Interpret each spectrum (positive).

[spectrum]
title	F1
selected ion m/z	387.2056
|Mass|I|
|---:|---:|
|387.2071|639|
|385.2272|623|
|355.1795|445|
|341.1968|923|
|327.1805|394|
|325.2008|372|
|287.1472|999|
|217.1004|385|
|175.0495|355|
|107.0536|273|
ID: Precursor loses CH4O to 355.1795. tR 278 s.

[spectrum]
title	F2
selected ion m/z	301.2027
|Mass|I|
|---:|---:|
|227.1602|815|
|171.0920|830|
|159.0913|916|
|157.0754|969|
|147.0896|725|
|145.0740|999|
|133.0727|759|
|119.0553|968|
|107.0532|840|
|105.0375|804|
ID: No confident match or formula. tR 281 s.

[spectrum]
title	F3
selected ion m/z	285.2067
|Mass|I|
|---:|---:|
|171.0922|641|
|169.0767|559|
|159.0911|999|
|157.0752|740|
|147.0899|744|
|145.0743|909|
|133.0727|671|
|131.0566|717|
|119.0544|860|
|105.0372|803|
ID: Not annotated. tR 282 s.

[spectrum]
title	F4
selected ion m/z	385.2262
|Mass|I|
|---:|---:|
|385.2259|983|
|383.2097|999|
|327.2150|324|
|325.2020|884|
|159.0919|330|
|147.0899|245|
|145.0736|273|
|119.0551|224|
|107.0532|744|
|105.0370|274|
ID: Unknown. tR 283 s.

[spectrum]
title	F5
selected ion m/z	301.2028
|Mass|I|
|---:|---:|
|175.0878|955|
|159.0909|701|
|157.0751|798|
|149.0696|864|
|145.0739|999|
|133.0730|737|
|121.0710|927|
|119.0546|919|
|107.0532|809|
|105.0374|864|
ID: No confident match or formula. tR 284 s.

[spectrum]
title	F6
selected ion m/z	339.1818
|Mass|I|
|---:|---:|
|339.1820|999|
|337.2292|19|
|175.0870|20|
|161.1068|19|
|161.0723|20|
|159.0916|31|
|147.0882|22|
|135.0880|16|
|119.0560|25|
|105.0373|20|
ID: Best ion formula, uncertain: C18H27O6+. Possibly formed in the source. tR 286 s.

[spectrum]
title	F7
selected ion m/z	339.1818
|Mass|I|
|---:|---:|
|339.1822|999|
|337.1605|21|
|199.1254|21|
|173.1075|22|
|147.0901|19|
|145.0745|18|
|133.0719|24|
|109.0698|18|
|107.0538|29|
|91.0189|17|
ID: Best ion formula, uncertain: C18H27O6+. Possibly formed in the source. tR 287 s.

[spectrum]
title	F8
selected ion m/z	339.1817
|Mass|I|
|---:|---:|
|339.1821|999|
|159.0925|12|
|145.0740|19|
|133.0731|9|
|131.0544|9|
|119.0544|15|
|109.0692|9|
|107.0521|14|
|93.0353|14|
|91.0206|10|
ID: Best ion formula, uncertain: C18H27O6+. Possibly formed in the source. tR 288 s.

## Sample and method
Source: Sarcophyton glaucum
MS platform: maXis
Extract: dichloromethane-methanol (1:1)
Material: soft coral tissue, dried
Method: C18 reverse phase, ESI positive, maXis
Latitude and longitude as deposited: 7.08 N, 134.26 E
Genotype: clade D
Data set: Sarcophyton coral samples from Palau
Tags: coral
